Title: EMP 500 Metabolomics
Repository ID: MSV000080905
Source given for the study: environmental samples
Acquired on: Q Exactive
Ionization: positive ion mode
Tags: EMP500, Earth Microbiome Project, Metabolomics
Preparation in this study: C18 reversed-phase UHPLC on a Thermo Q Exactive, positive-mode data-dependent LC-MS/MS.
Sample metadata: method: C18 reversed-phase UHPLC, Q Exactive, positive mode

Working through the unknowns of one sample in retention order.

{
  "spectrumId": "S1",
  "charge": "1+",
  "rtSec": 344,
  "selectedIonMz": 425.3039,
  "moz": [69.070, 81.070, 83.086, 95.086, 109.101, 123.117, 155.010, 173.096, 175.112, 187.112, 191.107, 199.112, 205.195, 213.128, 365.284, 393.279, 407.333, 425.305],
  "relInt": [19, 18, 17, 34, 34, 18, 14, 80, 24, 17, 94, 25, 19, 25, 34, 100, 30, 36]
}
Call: Ion formula probably C21H46O6P+. This scan alone may not settle the call.
Annotated peaks: 425.305 C21H46O6P+ (precursor); 205.195 C15H25+; 191.107 C12H15O2+; 187.112 C13H15O+; 175.112 C12H15O+; 173.096 C12H13O+; 155.010 C3H8O5P+; 123.117 C9H15+; 109.101 C8H13+; 95.086 C7H11+; 83.086 C6H11+; 81.070 C6H9+; 69.070 C5H9+

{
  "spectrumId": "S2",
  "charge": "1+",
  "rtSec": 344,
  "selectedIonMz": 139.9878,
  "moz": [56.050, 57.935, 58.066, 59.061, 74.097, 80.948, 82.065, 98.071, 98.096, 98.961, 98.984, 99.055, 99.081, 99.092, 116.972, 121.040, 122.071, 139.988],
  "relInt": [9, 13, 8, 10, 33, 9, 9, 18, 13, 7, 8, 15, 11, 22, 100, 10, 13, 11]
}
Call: Likely nickel adduct ion: NiC4H6N2+.

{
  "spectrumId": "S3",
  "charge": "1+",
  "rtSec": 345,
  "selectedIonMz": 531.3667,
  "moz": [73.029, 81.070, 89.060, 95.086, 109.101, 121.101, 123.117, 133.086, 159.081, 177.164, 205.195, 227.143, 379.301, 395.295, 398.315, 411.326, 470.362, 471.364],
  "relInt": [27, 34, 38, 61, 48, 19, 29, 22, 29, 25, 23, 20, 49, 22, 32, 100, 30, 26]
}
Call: C32H51O6+; most likely C32H50O6 as [M+H]+. No structure assigned.
Annotated peaks: 411.326 C28H43O2+; 395.295 C27H39O2+; 379.301 C27H39O+; 227.143 C16H19O+; 205.195 C15H25+; 177.164 C13H21+; 159.081 C11H11O+; 123.117 C9H15+; 121.101 C9H13+; 109.101 C8H13+; 95.086 C7H11+; 81.070 C6H9+; 73.029 C3H5O2+
Possible structures for C32H50O6 [M+H]+ (probability): CCC1(C)CCCC2(C)C1CCC1(C)C2CC(OC(C)=O)C2(C)C(C(C)=O)C(C(C)=O)C(OC(C)=O)CC12 (in silico) (0.06); CCC(=O)OC1CC2C3(C)CCC4C(C)(CC)CCCC4(C)C3CC(OC(C)=O)C2(C)C(C=O)C1C(C)=O (0.04); none of these (0.90)

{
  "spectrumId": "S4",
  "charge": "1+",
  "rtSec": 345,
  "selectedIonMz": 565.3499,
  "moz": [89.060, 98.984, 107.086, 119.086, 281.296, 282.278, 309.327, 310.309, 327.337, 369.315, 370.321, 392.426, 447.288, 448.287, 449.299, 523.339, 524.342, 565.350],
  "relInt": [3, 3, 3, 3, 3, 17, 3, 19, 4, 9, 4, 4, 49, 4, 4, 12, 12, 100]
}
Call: Ion formula probably C33H50NaO6+.
Annotated peaks: 565.350 C33H50NaO6+ (precursor); 523.339 C31H48NaO5+ (loss of C2H2O); 369.315 C26H41O+; 119.086 C9H11+; 107.086 C8H11+

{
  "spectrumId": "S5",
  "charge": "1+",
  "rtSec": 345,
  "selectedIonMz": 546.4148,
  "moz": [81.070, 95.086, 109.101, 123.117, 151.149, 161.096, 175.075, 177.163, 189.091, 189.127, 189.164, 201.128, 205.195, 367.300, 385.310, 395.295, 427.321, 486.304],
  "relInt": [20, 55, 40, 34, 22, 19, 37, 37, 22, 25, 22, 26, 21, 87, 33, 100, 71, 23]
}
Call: C33H56NO5+; most likely C33H52O5 as [M+NH4]+. No structure assigned.
Annotated peaks: 427.321 C28H43O3+; 385.310 C26H41O2+; 367.300 C26H39O+; 205.195 C15H25+; 201.128 C14H17O+; 189.164 C14H21+; 189.127 C13H17O+; 189.091 C12H13O2+; 177.163 C13H21+; 175.075 C11H11O2+; 161.096 C11H13O+; 151.149 C11H19+; 123.117 C9H15+; 109.101 C8H13+; 95.086 C7H11+; 81.070 C6H9+

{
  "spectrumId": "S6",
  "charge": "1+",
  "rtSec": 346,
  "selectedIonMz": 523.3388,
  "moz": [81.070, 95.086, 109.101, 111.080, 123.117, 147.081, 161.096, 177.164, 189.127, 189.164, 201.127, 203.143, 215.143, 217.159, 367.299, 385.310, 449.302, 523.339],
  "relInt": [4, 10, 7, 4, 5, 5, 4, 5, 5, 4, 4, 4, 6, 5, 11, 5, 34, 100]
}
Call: By mass alone: 123.117 C9H15+, 111.080 C7H11O+, 109.101 C8H13+, 95.086 C7H11+, 81.070 C6H9+. Ranked ion formulas (unconfirmed): C31H48NaO5+, score 0.10. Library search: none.

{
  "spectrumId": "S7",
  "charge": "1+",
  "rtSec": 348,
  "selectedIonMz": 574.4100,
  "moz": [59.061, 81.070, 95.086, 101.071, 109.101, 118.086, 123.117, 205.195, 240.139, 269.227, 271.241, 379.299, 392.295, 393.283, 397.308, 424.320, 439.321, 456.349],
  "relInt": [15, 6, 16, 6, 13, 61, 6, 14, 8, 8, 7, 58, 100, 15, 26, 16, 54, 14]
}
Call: Ion formula probably C34H56NO6+.
Annotated peaks: 456.349 C29H46NO3+; 439.321 C29H43O3+; 424.320 C28H42NO2+; 379.299 C27H39O+; 271.241 C20H31+; 269.227 C20H29+; 240.139 C16H18NO+; 205.195 C15H25+; 123.117 C9H15+; 109.101 C8H13+; 95.086 C7H11+; 81.070 C6H9+

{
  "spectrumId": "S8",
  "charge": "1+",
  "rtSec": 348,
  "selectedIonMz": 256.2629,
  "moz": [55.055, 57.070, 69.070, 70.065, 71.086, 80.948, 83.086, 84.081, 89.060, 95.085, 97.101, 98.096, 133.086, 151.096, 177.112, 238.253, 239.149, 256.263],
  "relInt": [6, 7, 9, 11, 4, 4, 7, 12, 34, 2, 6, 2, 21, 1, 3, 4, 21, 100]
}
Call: C16H34NO+; most likely C16H33NO as [M+H]+. No structure assigned.

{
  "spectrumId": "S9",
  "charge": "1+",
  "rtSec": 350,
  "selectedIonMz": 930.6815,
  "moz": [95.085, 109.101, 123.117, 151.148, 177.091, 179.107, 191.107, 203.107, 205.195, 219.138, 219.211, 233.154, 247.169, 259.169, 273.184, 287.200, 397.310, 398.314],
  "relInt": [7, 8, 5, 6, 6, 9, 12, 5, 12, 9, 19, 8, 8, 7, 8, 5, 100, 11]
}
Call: C58H92NO8+; most likely C29H44O4 as [2M+NH4]+. No structure assigned. This ion alone may not settle the call.
Annotated peaks: 397.310 C27H41O2+; 287.200 C19H27O2+; 273.184 C18H25O2+; 259.169 C17H23O2+; 247.169 C16H23O2+; 233.154 C15H21O2+; 219.211 C16H27+; 219.138 C14H19O2+; 205.195 C15H25+; 203.107 C13H15O2+; 191.107 C12H15O2+; 179.107 C11H15O2+; 177.091 C11H13O2+; 151.148 C11H19+; 123.117 C9H15+; 109.101 C8H13+; 95.085 C7H11+

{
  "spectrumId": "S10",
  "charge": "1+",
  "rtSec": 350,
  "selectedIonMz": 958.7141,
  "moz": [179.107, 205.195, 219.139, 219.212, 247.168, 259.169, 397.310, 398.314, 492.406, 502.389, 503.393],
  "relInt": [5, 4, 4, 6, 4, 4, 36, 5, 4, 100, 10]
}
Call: C60H96NO8+; most likely C30H46O4 as [2M+NH4]+. No structure assigned. This ion alone may not settle the call.
Annotated peaks: 502.389 C31H52NO4+; 492.406 C30H54NO4+; 397.310 C27H41O2+; 259.169 C17H23O2+; 247.168 C16H23O2+; 219.212 C16H27+; 179.107 C11H15O2+

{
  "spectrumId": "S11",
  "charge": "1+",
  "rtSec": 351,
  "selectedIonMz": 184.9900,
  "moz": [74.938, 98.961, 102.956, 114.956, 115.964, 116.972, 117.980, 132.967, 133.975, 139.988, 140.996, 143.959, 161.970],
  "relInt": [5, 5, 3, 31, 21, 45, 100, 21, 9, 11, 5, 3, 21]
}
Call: Likely inorganic or metal-containing ion.

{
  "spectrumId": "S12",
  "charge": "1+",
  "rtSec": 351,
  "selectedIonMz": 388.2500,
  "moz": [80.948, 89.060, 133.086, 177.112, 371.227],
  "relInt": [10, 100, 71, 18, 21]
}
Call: By mass alone: 133.086 C6H13O3+, 89.060 C4H9O2+. Ranked ion formulas (unconfirmed): C20H38NO4S+, score 0.36. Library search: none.

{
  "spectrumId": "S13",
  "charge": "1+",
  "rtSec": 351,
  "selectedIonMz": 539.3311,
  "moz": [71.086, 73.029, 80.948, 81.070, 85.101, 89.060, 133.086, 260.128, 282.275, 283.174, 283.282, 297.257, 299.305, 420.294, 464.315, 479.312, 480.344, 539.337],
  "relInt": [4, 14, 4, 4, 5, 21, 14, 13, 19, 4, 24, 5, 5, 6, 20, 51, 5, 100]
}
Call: Tentatively Fusidic acid, CC(=O)OC1CC2(C)C(CC(O)C3C4(C)CCC(O)C(C)C4CCC32C)C1=C(CCC=C(C)C)C(=O)O (C31H48O6, [M+Na]+). This scan alone may not settle the call.
Annotated peaks: 539.337 C31H48NaO6+ (precursor); 479.312 C29H44NaO4+ (loss of C2H4O2); 464.315 C27H44O6+•; 297.257 C22H33+; 85.101 C6H13+; 81.070 C6H9+; 73.029 C3H5O2+; 71.086 C5H11+
Possible structures for C31H48O6 [M+Na]+ (probability): Fusidic acid, CC(=O)OC1CC2(C)C(CC(O)C3C4(C)CCC(O)C(C)C4CCC32C)C1=C(CCC=C(C)C)C(=O)O (0.56); none of these (0.44)

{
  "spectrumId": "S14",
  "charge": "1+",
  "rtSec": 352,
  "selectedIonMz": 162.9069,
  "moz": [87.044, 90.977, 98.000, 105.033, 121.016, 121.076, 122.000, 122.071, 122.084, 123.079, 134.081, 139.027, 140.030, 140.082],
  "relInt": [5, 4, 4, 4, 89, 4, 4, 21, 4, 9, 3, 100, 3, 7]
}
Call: No confident formula. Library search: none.

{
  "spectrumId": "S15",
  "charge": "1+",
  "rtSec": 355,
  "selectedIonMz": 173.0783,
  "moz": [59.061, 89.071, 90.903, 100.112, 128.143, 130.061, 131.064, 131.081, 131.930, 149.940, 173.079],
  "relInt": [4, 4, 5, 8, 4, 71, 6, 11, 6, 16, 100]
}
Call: Ion formula probably C6H14NaO4+. This ion alone may not settle the call.
